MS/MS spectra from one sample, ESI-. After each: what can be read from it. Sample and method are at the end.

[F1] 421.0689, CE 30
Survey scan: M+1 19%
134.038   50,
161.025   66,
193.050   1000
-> Tentative composition C20H18ClO8-. Another ion of the same compound would help confirm this. It comes off at 4.5 min.
Fragment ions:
- m/z 193.050 C10H9O4-

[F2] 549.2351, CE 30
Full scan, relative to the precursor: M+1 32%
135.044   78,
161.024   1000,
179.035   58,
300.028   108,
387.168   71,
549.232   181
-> Tentative composition C28H37O11-. This scan alone may not settle the call. It comes off at 4.7 min.
Fragment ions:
- m/z 549.232 C28H37O11- (precursor)
- m/z 300.028 C15H8O7-•
- m/z 179.035 C9H7O4-
- m/z 161.024 C9H5O3-
- m/z 135.044 C8H7O2-

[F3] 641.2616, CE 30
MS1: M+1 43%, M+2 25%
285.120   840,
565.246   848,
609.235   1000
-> Ion C35H37N4O8-, likely [M-H]- of C35H38N4O8; structure open. Class: Tetrapyrroles and derivatives. It comes off at 4.8 min.
Chance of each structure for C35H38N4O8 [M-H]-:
- Ep-PxB-6, C=CC1=C(C)C(=Cc2[nH]c(C3c4[nH]c(Cc5[nH]c(C=O)c(C)c5CCO)c(C)c4C(=O)C3C(=O)OC)c(CCC(=O)O)c2C)NC1=O: 0.30
- C=CC1=C(C)C(Cc2[nH]c(C3c4[nH]c(Cc5[nH]c(C=O)c(C=O)c5CC)c(C)c4C(=O)C3C(=O)OC)c(CCC(=O)O)c2C)NC1=O (in silico): 0.04
- none of these: 0.66
Fragment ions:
- m/z 609.235 C34H33N4O7- (CH4O lost)
- m/z 565.246 C33H33N4O5- (C2H4O3 lost)
- m/z 285.120 C11H17N4O5-

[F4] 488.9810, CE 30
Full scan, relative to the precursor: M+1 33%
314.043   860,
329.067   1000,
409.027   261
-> Tentative composition C17H13O13S2-. It comes off at 4.8 min.

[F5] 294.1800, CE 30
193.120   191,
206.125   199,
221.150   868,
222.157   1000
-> Tentative composition C17H25O4-. What was isolated is the M+1 isotope of that ion. It comes off at 4.9 min.

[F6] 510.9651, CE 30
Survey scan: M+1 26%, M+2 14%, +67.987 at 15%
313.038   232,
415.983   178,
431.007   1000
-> Tentative composition C17H12NaO13S2-. Another ion of the same compound would help confirm this. It comes off at 4.9 min.

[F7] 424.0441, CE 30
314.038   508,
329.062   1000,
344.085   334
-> Tentative composition C18H15O10S-. What was isolated is the M+1 isotope of that ion. It comes off at 4.9 min.

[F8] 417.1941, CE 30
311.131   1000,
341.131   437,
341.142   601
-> Composition C23H29O7-; not identified further. This scan alone may not settle the call. It comes off at 4.9 min.

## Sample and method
Organism: Ipomoea batatas
Acquired on: Shimadzu LCMS-9030
Strain: Atacama
Method: reversed-phase C18, negative mode, Shimadzu LCMS-9030 qTOF
Extract: 80% methanol
Material: leaves
Run details: chromatography: Reversed phase; Shim pack Velox C18 (100 x 2.1 mm, 2.7 um); number: 4
Title: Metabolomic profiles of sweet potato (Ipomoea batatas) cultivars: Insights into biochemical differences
